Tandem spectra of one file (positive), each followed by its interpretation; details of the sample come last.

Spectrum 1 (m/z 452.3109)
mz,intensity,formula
452.311,100,C24H42N3O5+ (precursor)
434.311,2,
408.323,6,C23H42N3O3+ (loss of CO2)
407.311,10,
406.306,39,C23H40N3O3+ (loss of CH2O2)
388.297,3,C23H38N3O2+ (loss of CH2O2 + H2O)
305.270,2,
183.080,2,C13H11O+
171.114,3,C8H15N2O2+
157.083,3,
156.075,50,
147.079,3,
144.099,3,
138.062,2,
135.079,3,
110.071,48,C5H8N3+
96.108,3,
93.044,2,C5H5N2+
-> C24H42N3O5+; most likely C24H41N3O5 as [M+H]+. No structure assigned. Likely class: Carboxylic acids and derivatives. Confidence 0.91. Retention time: 258 s.
Candidates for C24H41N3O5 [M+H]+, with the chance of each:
- O=C(O)CCCCCCCCCCCCCCCCC(=O)NC(Cc1cnc[nH]1)C(=O)O (in silico) (0.12)
- O=C(CCCCCCCC1OC1CCCCCCCCO)NC(Cc1cnc[nH]1)C(=O)O (in silico) (0.04)
- not listed (0.84)

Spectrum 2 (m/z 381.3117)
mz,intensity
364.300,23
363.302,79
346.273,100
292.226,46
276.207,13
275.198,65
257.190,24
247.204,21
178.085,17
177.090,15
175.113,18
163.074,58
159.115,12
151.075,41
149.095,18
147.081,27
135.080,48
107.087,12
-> Ion formula C22H41N2O3+; adduct and structure open. A better scan would help confirm this. Retention time: 306 s.

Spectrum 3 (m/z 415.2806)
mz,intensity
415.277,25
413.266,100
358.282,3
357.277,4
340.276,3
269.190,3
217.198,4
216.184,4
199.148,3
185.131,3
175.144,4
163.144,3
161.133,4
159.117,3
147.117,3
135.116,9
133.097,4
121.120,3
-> Ion formula C24H40NaO4+; adduct and structure open. Possibly formed in the source. Retention time: 339 s.

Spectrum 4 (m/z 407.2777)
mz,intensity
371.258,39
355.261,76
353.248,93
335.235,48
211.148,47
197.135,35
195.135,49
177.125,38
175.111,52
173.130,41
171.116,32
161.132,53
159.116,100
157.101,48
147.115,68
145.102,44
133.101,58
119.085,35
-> Ion formula C24H39O5+; adduct and structure open. Retention time: 306 s.

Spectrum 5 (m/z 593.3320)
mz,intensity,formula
591.163,14,
590.158,14,
533.154,2,
532.148,7,
531.148,10,
470.262,3,
469.250,2,
468.248,6,C26H34N3O5+
345.175,2,
344.171,7,
343.166,8,C19H23N2O4+
305.180,1,
304.172,8,
303.169,32,C17H23N2O3+
181.105,13,
180.101,100,C10H14NO2+
164.069,2,
124.075,7,C7H10NO+
-> [M+H]+ of C33H44N4O6; best candidate, uncertain: Urobilinogen, CCC1=C(C)C(Cc2[nH]c(Cc3[nH]c(CC4NC(=O)C(C)=C4CC)c(C)c3CCC(=O)O)c(CCC(=O)O)c2C)NC1=O. Confidence 0.63. Retention time: 320 s.
Candidates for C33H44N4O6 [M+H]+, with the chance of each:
- Urobilinogen, CCC1=C(C)C(Cc2[nH]c(Cc3[nH]c(CC4NC(=O)C(C)=C4CC)c(C)c3CCC(=O)O)c(CCC(=O)O)c2C)NC1=O (0.63)
- CCC1=C(C)C(Cc2[nH]c(Cc3[nH]c(CC4NC(=O)C(CC)=C4C)c(C)c3CCC(=O)O)c(CCC(=O)O)c2C)NC1=O (0.06)
- not listed (0.31)

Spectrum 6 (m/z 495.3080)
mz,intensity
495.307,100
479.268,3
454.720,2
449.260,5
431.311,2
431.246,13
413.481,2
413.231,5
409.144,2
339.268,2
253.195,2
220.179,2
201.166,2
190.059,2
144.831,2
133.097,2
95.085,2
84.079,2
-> Fragments with one fitting formula: 133.097 C5H13N2O2+, 95.085 C7H11+. Retention time: 334 s.

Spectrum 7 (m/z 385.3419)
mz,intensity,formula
383.296,6,
368.306,6,
367.338,14,
351.311,15,
350.304,100,C22H40NO2+ (loss of H2O + NH3)
332.289,11,
331.235,9,
264.087,6,
255.220,6,
228.143,6,
201.124,6,
198.027,6,
185.134,7,
173.130,7,
165.958,7,
135.121,9,
124.107,6,
105.073,6,
-> Tentative composition C22H45N2O3+. Confidence 0.86. Retention time: 309 s.

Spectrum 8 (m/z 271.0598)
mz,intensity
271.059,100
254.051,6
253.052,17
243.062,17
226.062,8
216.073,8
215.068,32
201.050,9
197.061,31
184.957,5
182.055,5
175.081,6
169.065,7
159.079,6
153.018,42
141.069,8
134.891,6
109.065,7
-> Ion formula C15H11O5+; adduct and structure open. Retention time: 264 s.

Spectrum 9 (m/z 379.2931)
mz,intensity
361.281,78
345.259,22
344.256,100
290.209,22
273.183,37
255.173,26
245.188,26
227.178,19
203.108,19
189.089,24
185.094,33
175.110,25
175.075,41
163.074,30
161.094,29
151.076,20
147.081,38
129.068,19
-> Tentative composition C22H39N2O3+. Retention time: 288 s.

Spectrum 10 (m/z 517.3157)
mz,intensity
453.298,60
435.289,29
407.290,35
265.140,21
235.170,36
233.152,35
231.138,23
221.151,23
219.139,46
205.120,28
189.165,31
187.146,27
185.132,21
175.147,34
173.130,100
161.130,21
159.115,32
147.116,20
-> Ion formula C30H45O7+; adduct and structure open. A better scan would help confirm this. Retention time: 304 s.

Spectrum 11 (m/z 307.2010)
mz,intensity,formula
286.113,5,
247.179,21,
243.052,5,
183.122,10,
182.118,100,C10H16NO2+
180.105,5,
164.106,13,C10H14NO+
160.118,5,
157.098,5,
156.997,5,
123.106,5,
123.080,5,C8H11O+
122.128,5,
122.095,54,
111.099,5,
108.083,11,
105.071,6,
93.070,5,C7H9+
-> Tentative composition C17H27N2O3+. A better scan would help confirm this. Confidence 0.78. Retention time: 262 s.

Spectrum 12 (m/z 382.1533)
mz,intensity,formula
382.155,4,C16H24N5O4S+ (precursor)
252.104,4,
251.114,6,
250.111,47,
243.089,2,
235.143,2,
235.101,2,
221.027,3,
195.054,2,
194.080,3,
194.049,27,
191.110,3,
184.058,3,
183.052,9,
182.050,100,C6H8N5S+
159.121,2,
145.098,3,
134.048,3,
-> [M+H]+ of C16H23N5O4S, probably CSc1nc(NCC=C(C)C)c2ncn(C3OC(CO)C(O)C3O)c2n1. Confidence 0.72. Retention time: 272 s.
Candidates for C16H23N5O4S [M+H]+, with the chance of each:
- CSc1nc(NCC=C(C)C)c2ncn(C3OC(CO)C(O)C3O)c2n1 (0.72)
- not listed (0.28)

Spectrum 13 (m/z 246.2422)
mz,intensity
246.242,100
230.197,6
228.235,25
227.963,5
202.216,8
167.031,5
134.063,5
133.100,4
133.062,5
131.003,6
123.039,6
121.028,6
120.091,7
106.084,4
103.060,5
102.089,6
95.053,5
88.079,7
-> Tentative composition C14H32NO2+. Retention time: 270 s.

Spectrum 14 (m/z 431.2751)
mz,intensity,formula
431.275,100,C24H40NaO5+ (precursor)
429.260,9,
356.260,4,
355.261,16,C22H36NaO2+ (loss of C2H4O3)
338.249,3,
337.255,3,
271.196,3,
255.220,3,
215.179,3,C16H23+
201.162,4,
183.122,3,
177.127,4,C12H17O+
173.129,5,
160.124,3,C12H16+•
159.117,14,C12H15+
157.100,3,C12H13+
147.119,4,
130.074,3,
-> Tentative composition C24H40NaO5+. Confidence 0.62. Retention time: 301 s.

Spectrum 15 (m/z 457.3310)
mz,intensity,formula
439.314,42,
421.305,25,
393.312,33,
273.184,28,C18H25O2+
233.153,26,C15H21O2+
227.178,48,C17H23+
201.162,38,
187.147,100,C14H19+
185.133,25,
183.103,81,
175.149,44,C13H19+
173.133,44,C13H17+
171.115,23,
161.133,57,C12H17+
159.117,36,C12H15+
147.118,54,C11H15+
145.101,32,C11H13+
119.085,29,C9H11+
-> Ion formula C29H45O4+; adduct and structure open. A better scan would help confirm this. Confidence 0.98. Retention time: 319 s.

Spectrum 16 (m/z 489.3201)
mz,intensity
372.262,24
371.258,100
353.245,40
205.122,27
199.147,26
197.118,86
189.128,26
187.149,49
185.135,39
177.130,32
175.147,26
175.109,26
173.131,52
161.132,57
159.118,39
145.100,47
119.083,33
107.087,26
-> Ion formula C29H45O6+; adduct and structure open. A better scan would help confirm this. Retention time: 273 s.

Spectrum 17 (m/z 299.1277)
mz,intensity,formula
263.100,14,
247.079,10,
245.100,23,
235.109,17,
233.094,7,
187.079,10,
162.089,7,
159.080,18,C11H11O+
146.070,8,
145.063,32,
134.066,10,
133.065,100,C9H9O+
119.048,7,
117.073,7,
108.052,17,
107.049,86,C7H7O+
105.070,23,C8H9+
80.060,7,
-> Ion formula C18H19O4+; adduct and structure open. A better scan would help confirm this. Confidence 0.98. Retention time: 267 s.
Candidates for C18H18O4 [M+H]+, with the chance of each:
- Enterolactone, O=C1OCC(Cc2cccc(O)c2)C1Cc1cccc(O)c1 (0.25)
- 3,4-bis[(4-hydroxyphenyl)methyl]oxolan-2-one, O=C1OCC(Cc2ccc(O)cc2)C1Cc1ccc(O)cc1 (0.06)
- not listed (0.69)

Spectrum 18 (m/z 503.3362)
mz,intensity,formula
439.320,42,C29H43O3+ (loss of CH2O2 + H2O)
431.252,19,
421.309,36,C29H41O2+ (loss of CH6O4)
269.222,16,
233.152,33,
229.197,20,
203.180,45,C15H23+
202.167,27,
201.164,80,C15H21+
199.149,28,C15H19+
193.120,17,
189.161,25,
187.149,100,
185.133,23,C14H17+
175.147,54,C13H19+
173.132,47,C13H17+
159.117,28,C12H15+
147.115,29,
-> Ion formula C30H47O6+; adduct and structure open. Confidence 1.00. Retention time: 337 s.

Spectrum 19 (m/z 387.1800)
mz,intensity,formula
157.100,2,
147.066,1,
129.057,1,
121.065,17,C8H9O+
119.049,3,
111.060,1,
111.043,3,
109.103,1,
106.073,8,
105.070,100,C8H9+
103.054,7,C8H7+
94.076,1,
93.071,12,
91.057,1,
85.028,1,
-> [M+H]+ of C22H26O6; best candidate, uncertain: Cc1ccc(C2OC3COC(c4ccc(C)cc4)OC3C(C(O)CO)O2)cc1. Confidence 0.51. Retention time: 316 s.
Candidates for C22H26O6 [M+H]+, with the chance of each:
- Cc1ccc(C2OC3COC(c4ccc(C)cc4)OC3C(C(O)CO)O2)cc1 (0.51)
- Cc1ccc(C2OCC(C3OC(c4ccc(C)cc4)OC3C(O)CO)O2)cc1 (0.05)
- Cc1ccc(C2OCC(C(O)C(O)C3COC(c4ccc(C)cc4)O3)O2)cc1 (0.04)
- not listed (0.40)

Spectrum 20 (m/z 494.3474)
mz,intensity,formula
494.345,82,C28H48NO6+ (precursor)
485.274,11,
468.271,9,
467.270,15,
465.250,14,
449.256,53,
435.273,18,C25H39O6+ (loss of C3H9N)
432.238,10,
431.247,46,
413.235,24,
395.215,10,
357.255,9,
334.242,29,
333.242,100,C21H33O3+
305.246,11,C20H33O2+
149.058,8,
123.045,58,C7H7O2+
85.029,23,C4H5O2+
-> Tentative composition C28H48NO6+. Confidence 0.77. Retention time: 330 s.

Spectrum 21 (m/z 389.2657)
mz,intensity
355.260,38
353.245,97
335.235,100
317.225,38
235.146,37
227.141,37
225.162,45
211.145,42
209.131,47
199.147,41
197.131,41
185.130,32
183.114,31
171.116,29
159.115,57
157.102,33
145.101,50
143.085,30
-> Precursor loses 2 H2O to 353.245, 3 H2O to 335.235. Fragments with one fitting formula: 145.101 C11H13+, 143.085 C11H11+. Retention time: 293 s.

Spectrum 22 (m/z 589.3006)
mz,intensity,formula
589.299,26,C33H41N4O6+ (precursor)
467.234,22,
466.232,100,C26H32N3O5+
465.223,82,C26H31N3O5+•
464.216,92,C26H30N3O5+
450.195,6,
448.227,4,C31H30NO2+
447.213,4,
422.230,5,C21H32N3O6+
421.237,32,
407.211,5,C28H27N2O+
406.212,25,C24H28N3O3+
393.196,9,C27H25N2O+
392.196,15,C23H26N3O3+
348.204,27,C19H28N2O4+•
346.189,8,
333.187,5,
299.140,31,C20H17N3+•
-> C33H41N4O6+; most likely C33H40N4O6 as [M+H]+. No structure assigned. Likely class: Tetrapyrroles and derivatives. Confidence 0.85. Retention time: 279 s.
Candidates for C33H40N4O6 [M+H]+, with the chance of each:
- CC=C1C(=CC2=NC(=Cc3[nH]c(CC4NC(=O)C(CC)=C4C)c(C)c3CCC(=O)O)C(CCC(=O)O)=C2C)NC(=O)C1C (in silico) (0.13)
- not listed (0.87)

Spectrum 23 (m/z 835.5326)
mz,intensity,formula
508.217,5,
499.229,5,C26H36NaO8+
449.283,7,
432.280,6,
431.276,59,C24H40NaO5+
429.262,14,
426.318,21,
391.285,9,C24H39O4+
375.280,9,
374.276,34,
373.273,100,C24H37O3+
356.264,15,
355.263,63,C24H35O2+
227.101,5,
204.091,5,
136.074,7,
127.086,5,
86.097,5,
-> Ion formula C48H76NaO10+; adduct and structure open. A better scan would help confirm this. Confidence 0.92. Retention time: 312 s.

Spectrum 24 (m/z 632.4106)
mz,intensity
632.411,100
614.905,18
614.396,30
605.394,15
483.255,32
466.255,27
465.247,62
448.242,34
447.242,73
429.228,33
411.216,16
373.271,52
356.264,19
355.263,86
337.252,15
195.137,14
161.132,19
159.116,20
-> Fragments with one fitting formula: 161.132 C12H17+. Retention time: 302 s.

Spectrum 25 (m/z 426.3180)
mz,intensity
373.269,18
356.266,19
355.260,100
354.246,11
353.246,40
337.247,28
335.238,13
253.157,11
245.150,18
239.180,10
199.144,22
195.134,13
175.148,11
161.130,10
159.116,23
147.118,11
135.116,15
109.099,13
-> Fragments with one fitting formula: 159.116 C12H15+, 135.116 C10H15+. Retention time: 292 s.

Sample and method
Source: Mus musculus
Mass spectrometer: impact
This injection: material: caecum tissue; health: healthy; extract: methanol-water (1:1); method: C18 RP-UHPLC, Bruker Maxis Impact, positive ESI
Study: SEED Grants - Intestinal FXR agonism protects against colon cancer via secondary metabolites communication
